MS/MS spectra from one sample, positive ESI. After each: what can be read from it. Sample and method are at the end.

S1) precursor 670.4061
670.407:999 653.405:33 652.394:47[C37H54N3O7+ loss of H2O] 622.026:17 550.246:18 544.221:17 538.303:77 537.299:171 481.255:16 466.331:27 449.318:42 448.318:110 359.122:16 335.226:20 334.219:84 333.216:316 333.184:30 321.181:21 276.159:25 263.141:49[C19H19O+] 262.142:195[C15H20NO3+] 207.087:16 206.086:81 205.084:789[C12H13O3+] 189.166:16 188.161:97[C10H22NO2+] 187.073:99[C12H11O2+] 170.152:19 159.077:17 148.047:53 147.042:175[C9H7O2+] 112.110:33[C7H14N+] 70.068:19
ID: Ion formula probably C37H56N3O8+. Retention 3.9 min.

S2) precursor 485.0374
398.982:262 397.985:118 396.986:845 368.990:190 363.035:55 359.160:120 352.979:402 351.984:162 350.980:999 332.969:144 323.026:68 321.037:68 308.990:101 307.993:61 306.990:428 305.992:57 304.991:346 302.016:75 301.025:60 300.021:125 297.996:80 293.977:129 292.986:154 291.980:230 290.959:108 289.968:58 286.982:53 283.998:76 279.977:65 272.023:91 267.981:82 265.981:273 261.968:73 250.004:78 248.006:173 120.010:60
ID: Probably not a sample metabolite as such: iron adduct ion, FeC18H21O12+. Retention 4.4 min.

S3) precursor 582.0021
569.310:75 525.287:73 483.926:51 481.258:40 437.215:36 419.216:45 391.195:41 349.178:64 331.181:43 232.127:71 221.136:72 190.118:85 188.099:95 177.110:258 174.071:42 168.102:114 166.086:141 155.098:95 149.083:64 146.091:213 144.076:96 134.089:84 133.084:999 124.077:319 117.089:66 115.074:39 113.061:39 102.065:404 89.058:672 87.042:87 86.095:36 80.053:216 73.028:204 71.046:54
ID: Small ions: 89.058 C4H9O2+, 87.042 C4H7O2+, 73.028 C3H5O2+. Commonly read as 89.058 (polyethylene glycol unit), though other structures fit. Retention 5.0 min.

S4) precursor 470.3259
470.326:999[C29H44NO4+ precursor] 454.318:33 453.317:195 452.315:590[C29H42NO3+ loss of H2O] 452.263:13 343.235:13
ID: Ion formula probably C29H44NO4+. A better scan would help confirm this. Retention 5.0 min.

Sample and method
Source: Homo sapiens
MS platform: maXis
Study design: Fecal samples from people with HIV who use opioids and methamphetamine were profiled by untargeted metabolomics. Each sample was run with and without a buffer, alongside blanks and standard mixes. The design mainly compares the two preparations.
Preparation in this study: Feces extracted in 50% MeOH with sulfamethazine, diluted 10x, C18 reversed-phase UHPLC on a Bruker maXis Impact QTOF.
Run details: method: C18 RP-UHPLC, Bruker maXis Impact; clinical group: HIV infection with opioid and methamphetamine addiction; material: feces; treatment: no buffer; extract: 50% methanol
Dataset: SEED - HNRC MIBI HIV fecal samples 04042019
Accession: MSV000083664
